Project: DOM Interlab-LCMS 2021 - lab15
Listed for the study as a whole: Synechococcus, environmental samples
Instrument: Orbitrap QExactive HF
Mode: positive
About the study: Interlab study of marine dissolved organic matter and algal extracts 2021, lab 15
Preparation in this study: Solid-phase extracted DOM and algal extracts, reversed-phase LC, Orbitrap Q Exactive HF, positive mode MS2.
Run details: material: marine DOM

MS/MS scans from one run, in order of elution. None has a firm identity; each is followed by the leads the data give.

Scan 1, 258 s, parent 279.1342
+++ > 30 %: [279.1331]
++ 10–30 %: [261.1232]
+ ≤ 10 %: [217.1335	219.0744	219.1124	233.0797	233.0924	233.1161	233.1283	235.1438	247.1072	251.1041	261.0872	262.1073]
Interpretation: Precursor loses NH3 to 262.1073, C2H4 to 251.1041, CH2O2 to 233.1283, C2H6O to 233.0924. No formula scored well. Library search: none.

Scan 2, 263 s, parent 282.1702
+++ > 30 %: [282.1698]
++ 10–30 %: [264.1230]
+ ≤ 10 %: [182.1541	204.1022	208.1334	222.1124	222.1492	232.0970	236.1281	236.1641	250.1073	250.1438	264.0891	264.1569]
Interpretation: Likely formula C15H23NO4 ([M+H]+, ion C15H24NO4+).

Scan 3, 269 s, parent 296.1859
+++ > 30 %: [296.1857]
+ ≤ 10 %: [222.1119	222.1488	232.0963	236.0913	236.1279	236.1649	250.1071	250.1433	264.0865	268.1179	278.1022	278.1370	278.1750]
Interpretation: Composition C16H26NO4+; not identified further. A better scan would help confirm this.

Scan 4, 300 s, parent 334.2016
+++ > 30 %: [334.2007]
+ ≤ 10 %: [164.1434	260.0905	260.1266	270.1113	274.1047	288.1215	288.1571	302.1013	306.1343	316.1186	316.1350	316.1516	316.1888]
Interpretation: Best ion formula, uncertain: C19H28NO4+.

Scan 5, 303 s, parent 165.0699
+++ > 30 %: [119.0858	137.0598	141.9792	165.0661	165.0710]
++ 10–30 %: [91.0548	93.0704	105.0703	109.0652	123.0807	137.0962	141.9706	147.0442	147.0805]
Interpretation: Small ions: 91.0548 C7H7+. Often a marker: 91.0548 (benzyl or tropylium); isomers are possible. No formula scored well. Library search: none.

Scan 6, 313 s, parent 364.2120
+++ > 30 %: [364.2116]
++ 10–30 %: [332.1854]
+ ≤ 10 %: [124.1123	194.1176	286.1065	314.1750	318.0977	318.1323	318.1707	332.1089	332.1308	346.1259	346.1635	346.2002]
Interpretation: Likely formula C20H29NO5 ([M+H]+, ion C20H30NO5+).

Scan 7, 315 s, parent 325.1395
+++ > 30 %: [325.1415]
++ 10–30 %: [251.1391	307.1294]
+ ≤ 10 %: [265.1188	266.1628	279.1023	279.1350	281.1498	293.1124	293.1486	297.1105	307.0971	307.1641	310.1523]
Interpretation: Likely formula C15H20N2O6 ([M+H]+, ion C15H21N2O6+).

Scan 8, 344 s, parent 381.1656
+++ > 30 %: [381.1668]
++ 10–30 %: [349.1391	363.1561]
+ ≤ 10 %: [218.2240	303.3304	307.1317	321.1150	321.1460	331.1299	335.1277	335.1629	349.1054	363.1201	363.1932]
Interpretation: Best ion formula, uncertain: C18H25N2O7+. Another ion of the same compound would help confirm this.

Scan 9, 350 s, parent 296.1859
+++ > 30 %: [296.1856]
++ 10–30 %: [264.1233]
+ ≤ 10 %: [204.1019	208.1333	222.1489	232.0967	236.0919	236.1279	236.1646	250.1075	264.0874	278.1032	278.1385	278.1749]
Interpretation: Precursor loses C2H4O2 to 236.1646. No formula scored well. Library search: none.

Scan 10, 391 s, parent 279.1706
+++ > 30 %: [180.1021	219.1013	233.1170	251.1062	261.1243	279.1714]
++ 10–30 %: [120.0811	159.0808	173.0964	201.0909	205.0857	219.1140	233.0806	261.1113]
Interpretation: Small ions: 120.0811 C8H10N+. Often a marker: 120.0811 (phenylalanine immonium); isomers are possible. No formula scored well. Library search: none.

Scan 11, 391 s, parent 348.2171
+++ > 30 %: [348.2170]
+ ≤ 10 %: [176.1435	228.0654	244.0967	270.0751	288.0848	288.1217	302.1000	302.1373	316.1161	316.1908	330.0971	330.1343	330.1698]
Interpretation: Composition C20H30NO4+; not identified further. A better scan would help confirm this.

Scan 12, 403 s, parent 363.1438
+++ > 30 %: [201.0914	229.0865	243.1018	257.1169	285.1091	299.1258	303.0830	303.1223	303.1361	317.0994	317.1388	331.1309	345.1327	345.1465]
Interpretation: Likely formula C19H22O7 ([M+H]+, ion C19H23O7+).

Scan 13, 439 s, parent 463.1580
+++ > 30 %: [463.1594 [C21H28NaO10+ (precursor)]]
++ 10–30 %: [445.1539]
+ ≤ 10 %: [229.0859 [C14H13O3+]	269.1170	295.1321 [C17H20NaO3+]	303.3444	325.1075 [C19H17O5+]	353.1385 [C19H22NaO5+]	385.1289 [C21H21O7+ (loss of H7NaO3)]	401.1569 [C20H26NaO7+ (loss of CH2O3)]	417.1581	431.1443	431.1820	445.1924]
Interpretation: Best ion formula, uncertain: C21H28NaO10+.

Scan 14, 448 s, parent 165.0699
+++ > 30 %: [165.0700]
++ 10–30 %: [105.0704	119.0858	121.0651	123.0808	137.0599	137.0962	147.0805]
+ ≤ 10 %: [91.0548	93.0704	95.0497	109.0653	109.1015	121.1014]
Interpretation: Small ions: 91.0548 C7H7+. Often a marker: 91.0548 (benzyl or tropylium); isomers are possible. No formula scored well. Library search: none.

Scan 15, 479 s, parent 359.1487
+++ > 30 %: [359.1483 [C20H23O6+ (precursor)]]
++ 10–30 %: [253.1224 [C17H17O2+]	267.1015 [C17H15O3+ (loss of C3H8O3)]	271.0960	271.1329 [C17H19O3+ (loss of C3H4O3)]	285.1120 [C17H17O4+ (loss of C3H6O2)]	299.0898	299.1273	309.0868	313.1426	341.1359]
+ ≤ 10 %: [239.1067 [C16H15O2+]	253.0859 [C16H13O3+]	281.1174 [C18H17O3+ (loss of C2H6O3)]]
Interpretation: Composition C20H23O6+; not identified further.

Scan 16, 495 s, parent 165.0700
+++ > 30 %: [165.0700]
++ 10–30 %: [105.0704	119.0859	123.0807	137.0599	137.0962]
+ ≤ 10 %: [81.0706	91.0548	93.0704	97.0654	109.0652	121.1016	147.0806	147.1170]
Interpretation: Small ions: 91.0548 C7H7+. Often a marker: 91.0548 (benzyl or tropylium); isomers are possible. No formula scored well. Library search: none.

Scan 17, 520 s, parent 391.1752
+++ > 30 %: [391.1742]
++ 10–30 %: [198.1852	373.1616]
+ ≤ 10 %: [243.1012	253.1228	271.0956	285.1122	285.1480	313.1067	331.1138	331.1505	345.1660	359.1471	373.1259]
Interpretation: Composition C21H27O7+; not identified further. A better scan would help confirm this.

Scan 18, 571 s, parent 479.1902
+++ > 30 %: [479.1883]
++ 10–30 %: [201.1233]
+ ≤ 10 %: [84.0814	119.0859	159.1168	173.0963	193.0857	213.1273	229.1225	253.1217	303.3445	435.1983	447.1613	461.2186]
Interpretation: Small ions: 159.1168 C12H15+, 119.0859 C9H11+, 84.0814 C5H10N+. Often a marker: 84.0814 (lysine or pipecolate immonium); isomers are possible. No formula scored well. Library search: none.

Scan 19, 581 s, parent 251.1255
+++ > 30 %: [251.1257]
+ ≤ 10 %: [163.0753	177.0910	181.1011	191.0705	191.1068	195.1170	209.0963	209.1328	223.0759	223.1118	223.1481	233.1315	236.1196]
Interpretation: Likely formula C12H20O4 ([M+Na]+, ion C12H20NaO4+).

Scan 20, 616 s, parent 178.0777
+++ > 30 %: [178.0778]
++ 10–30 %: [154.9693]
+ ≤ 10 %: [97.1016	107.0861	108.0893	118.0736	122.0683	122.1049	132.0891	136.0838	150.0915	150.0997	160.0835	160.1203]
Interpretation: No formula scored well. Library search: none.

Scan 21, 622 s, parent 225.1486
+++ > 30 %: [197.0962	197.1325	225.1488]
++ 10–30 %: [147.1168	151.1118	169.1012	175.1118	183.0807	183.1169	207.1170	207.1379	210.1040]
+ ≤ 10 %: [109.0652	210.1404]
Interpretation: Likely formula C13H20O3 ([M+H]+, ion C13H21O3+).

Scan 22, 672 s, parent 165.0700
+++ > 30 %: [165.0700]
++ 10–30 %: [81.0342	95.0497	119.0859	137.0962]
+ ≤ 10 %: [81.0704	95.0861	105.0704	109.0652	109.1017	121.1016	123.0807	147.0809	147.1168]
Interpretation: No formula scored well. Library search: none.

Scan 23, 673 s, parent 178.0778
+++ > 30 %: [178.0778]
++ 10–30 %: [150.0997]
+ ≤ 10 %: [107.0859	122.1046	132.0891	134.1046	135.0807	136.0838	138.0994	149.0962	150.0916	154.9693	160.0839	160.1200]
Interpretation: No formula scored well. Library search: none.

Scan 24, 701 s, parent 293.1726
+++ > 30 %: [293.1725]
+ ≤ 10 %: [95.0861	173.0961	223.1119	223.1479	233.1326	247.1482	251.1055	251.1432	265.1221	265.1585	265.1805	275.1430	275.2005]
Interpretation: Best ion formula, uncertain: C15H26NaO4+. This spectrum alone may not be enough to confirm it.

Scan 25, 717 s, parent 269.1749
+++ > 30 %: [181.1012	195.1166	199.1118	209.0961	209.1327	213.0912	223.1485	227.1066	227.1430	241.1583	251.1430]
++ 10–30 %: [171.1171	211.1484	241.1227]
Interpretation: Composition C15H25O4+; not identified further. Another ion of the same compound would help confirm this.

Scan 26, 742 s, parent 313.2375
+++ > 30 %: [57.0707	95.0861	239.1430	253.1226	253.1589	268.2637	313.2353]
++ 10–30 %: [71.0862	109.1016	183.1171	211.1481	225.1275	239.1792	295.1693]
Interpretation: Best ion formula, uncertain: C18H33O4+. A better scan would help confirm this.

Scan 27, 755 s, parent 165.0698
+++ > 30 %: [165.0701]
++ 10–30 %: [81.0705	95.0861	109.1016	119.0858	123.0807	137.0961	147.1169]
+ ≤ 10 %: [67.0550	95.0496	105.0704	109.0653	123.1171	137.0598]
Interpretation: No formula scored well. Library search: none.

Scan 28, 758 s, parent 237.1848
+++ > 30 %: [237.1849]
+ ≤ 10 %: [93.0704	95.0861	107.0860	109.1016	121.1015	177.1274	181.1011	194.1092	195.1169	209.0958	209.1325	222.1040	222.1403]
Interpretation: Likely formula C15H24O2 ([M+H]+, ion C15H25O2+).

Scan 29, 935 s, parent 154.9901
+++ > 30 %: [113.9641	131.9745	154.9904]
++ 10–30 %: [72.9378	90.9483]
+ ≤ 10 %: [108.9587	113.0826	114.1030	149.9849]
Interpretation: Likely inorganic or metal-containing ion.
